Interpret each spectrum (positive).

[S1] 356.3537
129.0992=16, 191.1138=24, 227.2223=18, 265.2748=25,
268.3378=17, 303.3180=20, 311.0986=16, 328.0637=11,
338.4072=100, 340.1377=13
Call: Best ion formula, uncertain: C22H46NO2+. Much of the strong signal is not assigned to this ion. Elutes at 34 s.

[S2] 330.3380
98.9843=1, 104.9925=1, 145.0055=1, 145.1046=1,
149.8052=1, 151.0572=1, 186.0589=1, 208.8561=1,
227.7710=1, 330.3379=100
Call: Best ion formula, uncertain: C20H44NO2+. Elutes at 34 s.

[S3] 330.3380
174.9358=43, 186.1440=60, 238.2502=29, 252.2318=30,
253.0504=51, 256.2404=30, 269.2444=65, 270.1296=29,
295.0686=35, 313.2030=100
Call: Best ion formula, uncertain: C20H44NO2+. Much of the strong signal is not assigned to this ion. Elutes at 34 s.

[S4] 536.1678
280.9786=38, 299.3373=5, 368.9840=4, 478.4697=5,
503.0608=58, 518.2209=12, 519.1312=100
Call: Reads as siloxane background ion. A better scan would help confirm this. Confidence 0.93. Elutes at 40 s.

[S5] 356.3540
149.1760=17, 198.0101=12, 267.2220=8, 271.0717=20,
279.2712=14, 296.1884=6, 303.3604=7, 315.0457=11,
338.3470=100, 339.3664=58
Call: Best ion formula, uncertain: C22H46NO2+. Much of the strong signal is not assigned to this ion. Elutes at 45 s.

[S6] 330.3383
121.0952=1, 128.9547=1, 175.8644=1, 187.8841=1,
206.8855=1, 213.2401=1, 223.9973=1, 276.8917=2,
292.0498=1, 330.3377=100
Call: Best ion formula, uncertain: C20H44NO2+. A better scan would help confirm this. Elutes at 45 s.

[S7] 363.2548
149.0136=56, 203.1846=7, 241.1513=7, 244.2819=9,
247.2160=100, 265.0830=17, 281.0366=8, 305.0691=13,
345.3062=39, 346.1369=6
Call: The ion is C22H35O4+. A better scan would help confirm this. Much of the strong signal is not assigned to this ion. Elutes at 54 s.

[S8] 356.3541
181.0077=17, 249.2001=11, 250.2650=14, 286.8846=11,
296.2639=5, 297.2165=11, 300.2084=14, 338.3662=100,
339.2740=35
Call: Best ion formula, uncertain: C22H46NO2+. Much of the strong signal is not assigned to this ion. Elutes at 55 s.

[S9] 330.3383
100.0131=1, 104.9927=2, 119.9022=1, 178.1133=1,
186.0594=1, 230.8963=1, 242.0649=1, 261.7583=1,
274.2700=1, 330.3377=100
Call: Best ion formula, uncertain: C20H44NO2+. A better scan would help confirm this. Elutes at 56 s.

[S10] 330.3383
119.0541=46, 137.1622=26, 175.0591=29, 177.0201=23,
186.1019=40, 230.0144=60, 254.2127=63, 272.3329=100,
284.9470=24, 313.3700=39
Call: Best ion formula, uncertain: C20H44NO2+. A better scan would help confirm this. Much of the strong signal is not assigned to this ion. Elutes at 56 s.

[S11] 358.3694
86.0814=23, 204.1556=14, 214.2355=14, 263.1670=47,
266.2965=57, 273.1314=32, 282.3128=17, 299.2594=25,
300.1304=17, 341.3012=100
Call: Best ion formula, uncertain: C22H48NO2+. Much of the strong signal is not assigned to this ion. Elutes at 59 s.

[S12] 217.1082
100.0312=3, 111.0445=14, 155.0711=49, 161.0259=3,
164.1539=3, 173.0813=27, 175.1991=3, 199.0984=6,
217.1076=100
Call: Ranked ion formulas (unconfirmed): C10H17O5+ (score 0.74, explains 70%). Top candidate: [M+H]+ of C10H16O5. If C10H17O5+: main product ions: 173.0813 C8H13O4+, 155.0711 C8H11O3+, 111.0445 C6H7O2+. Losses from the precursor: H2O to 199.0984. Elutes at 60 s.

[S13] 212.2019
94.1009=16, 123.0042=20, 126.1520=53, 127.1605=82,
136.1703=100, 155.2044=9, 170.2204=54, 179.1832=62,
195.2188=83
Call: Best ion formula, uncertain: C13H26NO+. A better scan would help confirm this. Much of the strong signal is not assigned to this ion. Elutes at 61 s.

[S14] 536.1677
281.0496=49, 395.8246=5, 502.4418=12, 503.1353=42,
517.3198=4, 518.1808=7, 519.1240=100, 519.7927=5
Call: Reads as siloxane background ion. A better scan would help confirm this. Confidence 0.93. Elutes at 61 s.

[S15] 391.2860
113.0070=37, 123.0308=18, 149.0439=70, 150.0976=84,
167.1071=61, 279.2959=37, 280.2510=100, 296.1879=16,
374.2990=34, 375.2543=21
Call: Best ion formula, uncertain: C24H39O4+. A better scan would help confirm this. Much of the strong signal is not assigned to this ion. Elutes at 63 s.

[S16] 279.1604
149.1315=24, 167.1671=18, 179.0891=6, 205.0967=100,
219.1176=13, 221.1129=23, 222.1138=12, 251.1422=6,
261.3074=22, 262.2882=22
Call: Best ion formula, uncertain: C16H23O4+. A better scan would help confirm this. Much of the strong signal is not assigned to this ion. Elutes at 64 s.

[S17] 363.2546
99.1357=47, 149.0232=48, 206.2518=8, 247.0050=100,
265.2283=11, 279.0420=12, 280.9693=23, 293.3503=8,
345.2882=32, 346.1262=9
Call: Best ion formula, uncertain: C22H35O4+. A better scan would help confirm this. Much of the strong signal is not assigned to this ion. Elutes at 65 s.

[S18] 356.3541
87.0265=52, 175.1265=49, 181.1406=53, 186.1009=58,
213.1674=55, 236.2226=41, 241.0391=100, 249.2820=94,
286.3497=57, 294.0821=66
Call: The ion is C22H46NO2+. A better scan would help confirm this. Much of the strong signal is not assigned to this ion. Elutes at 66 s.

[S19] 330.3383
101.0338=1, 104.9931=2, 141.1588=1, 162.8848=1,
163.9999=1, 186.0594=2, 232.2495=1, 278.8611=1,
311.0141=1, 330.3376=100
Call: Best ion formula, uncertain: C20H44NO2+. A better scan would help confirm this. Elutes at 66 s.

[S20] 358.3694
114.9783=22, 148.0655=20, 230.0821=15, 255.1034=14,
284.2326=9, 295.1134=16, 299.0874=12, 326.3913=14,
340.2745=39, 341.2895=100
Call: Best ion formula, uncertain: C22H48NO2+. Much of the strong signal is not assigned to this ion. Elutes at 68 s.

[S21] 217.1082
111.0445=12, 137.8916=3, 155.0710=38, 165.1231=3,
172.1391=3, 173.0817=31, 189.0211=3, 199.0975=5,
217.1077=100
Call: Ranked ion formulas (unconfirmed): C10H17O5+ (score 0.87, explains 72%). Top candidate: [M+H]+ of C10H16O5. If C10H17O5+: peaks explained: 199.0975 C10H15O4+, 173.0817 C8H13O4+, 155.0710 C8H11O3+, 111.0445 C6H7O2+. Losses from the precursor: H2O to 199.0975. Elutes at 71 s.

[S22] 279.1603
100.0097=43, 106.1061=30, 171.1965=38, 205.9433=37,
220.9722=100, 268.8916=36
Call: Best ion formula, uncertain: C16H23O4+. A better scan would help confirm this. Elutes at 73 s.

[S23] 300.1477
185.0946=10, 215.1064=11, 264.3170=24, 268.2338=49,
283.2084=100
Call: Best ion formula, uncertain: C14H23ClN3O2+. A better scan would help confirm this. Much of the strong signal is not assigned to this ion. Elutes at 76 s.

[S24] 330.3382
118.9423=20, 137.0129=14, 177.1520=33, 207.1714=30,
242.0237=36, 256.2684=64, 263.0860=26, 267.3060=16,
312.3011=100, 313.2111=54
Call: Best ion formula, uncertain: C20H44NO2+. Much of the strong signal is not assigned to this ion. Elutes at 77 s.

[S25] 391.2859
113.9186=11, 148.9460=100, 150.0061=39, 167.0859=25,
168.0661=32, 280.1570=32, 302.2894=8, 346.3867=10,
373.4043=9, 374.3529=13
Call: The ion is C24H39O4+. A better scan would help confirm this. Much of the strong signal is not assigned to this ion. Elutes at 85 s.

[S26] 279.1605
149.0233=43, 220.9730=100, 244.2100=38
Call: Best ion formula, uncertain: C16H23O4+. Elutes at 85 s.

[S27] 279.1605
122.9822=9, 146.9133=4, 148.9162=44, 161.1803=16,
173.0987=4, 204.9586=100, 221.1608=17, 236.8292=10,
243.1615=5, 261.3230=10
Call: Best ion formula, uncertain: C16H23O4+. A better scan would help confirm this. Much of the strong signal is not assigned to this ion. Elutes at 85 s.

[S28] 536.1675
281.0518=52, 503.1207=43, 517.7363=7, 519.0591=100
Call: Reads as siloxane background ion. A better scan would help confirm this. Confidence 0.93. Elutes at 86 s.

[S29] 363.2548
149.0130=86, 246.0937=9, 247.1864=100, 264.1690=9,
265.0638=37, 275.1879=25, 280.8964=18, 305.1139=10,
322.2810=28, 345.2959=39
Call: Best ion formula, uncertain: C22H35O4+. A better scan would help confirm this. Much of the strong signal is not assigned to this ion. Elutes at 86 s.

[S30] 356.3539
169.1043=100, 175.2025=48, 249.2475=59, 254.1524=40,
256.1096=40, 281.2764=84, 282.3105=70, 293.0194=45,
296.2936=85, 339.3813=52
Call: Best ion formula, uncertain: C22H46NO2+. Much of the strong signal is not assigned to this ion. Elutes at 88 s.

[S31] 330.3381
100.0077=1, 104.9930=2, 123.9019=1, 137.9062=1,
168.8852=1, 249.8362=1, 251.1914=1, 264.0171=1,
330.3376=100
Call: Best ion formula, uncertain: C20H44NO2+. Elutes at 88 s.

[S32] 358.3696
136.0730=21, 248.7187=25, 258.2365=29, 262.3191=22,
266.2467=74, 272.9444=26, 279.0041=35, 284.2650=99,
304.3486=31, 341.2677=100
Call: Best ion formula, uncertain: C22H48NO2+. A better scan would help confirm this. Much of the strong signal is not assigned to this ion. Elutes at 90 s.

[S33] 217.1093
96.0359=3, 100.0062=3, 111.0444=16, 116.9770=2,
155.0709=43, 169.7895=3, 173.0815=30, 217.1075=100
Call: Fragments with one fitting formula: 173.0815 C8H13O4+, 155.0709 C8H11O3+, 111.0444 C6H7O2+. Elutes at 93 s.

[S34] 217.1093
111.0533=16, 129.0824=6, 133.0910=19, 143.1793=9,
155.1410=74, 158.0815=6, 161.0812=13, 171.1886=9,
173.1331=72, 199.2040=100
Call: Not annotated. Elutes at 93 s.

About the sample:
Species: Homo sapiens
Mass spectrometer: LTQ Orbitrap Velos
Preparation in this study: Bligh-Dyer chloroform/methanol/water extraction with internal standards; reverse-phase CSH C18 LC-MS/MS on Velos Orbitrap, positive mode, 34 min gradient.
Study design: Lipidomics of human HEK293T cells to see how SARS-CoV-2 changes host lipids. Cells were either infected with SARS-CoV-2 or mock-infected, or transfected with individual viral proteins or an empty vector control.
Sample: time: 48 h; strain: HEK293T; material: cells; treatment: viral protein S plasmid
Study: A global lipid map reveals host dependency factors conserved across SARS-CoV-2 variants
